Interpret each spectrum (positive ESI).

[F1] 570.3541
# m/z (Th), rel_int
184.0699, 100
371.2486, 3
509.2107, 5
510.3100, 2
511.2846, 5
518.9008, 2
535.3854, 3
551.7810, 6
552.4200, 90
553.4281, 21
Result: Tentative composition C30H53NO7P+. A better scan would help confirm this. Much of the strong signal is not assigned to this ion. Retention time: 6.8 min.

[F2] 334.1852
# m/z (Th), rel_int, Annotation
97.0643, 100, C6H9O+
99.0437, 64, C5H7O2+
101.0594, 71, C5H9O2+
113.0593, 69, C6H9O2+
115.0748, 67, C6H11O2+
119.0853, 66, C9H11+
123.0801, 52, C8H11O+
131.0695, 47, C6H11O3+
169.0854, 51, C9H13O3+
215.1280, 83, C11H19O4+
Result: C15H28NO7+; most likely C15H24O7 as [M+NH4]+. No structure assigned. A better scan would help confirm this. Retention time: 6.8 min.

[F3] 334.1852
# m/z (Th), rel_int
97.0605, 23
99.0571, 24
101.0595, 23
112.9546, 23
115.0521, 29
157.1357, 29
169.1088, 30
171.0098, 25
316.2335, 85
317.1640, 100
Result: The ion is C15H28NO7+. A better scan would help confirm this. Much of the strong signal is not assigned to this ion. Retention time: 6.8 min.

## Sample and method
Acquired on: LTQ Velos ETD
Study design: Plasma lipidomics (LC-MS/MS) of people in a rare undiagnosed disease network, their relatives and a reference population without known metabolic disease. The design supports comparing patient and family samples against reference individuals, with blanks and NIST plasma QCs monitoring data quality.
Method: LC-MS/MS lipidomics positive mode
Run type: pooled QC
Title: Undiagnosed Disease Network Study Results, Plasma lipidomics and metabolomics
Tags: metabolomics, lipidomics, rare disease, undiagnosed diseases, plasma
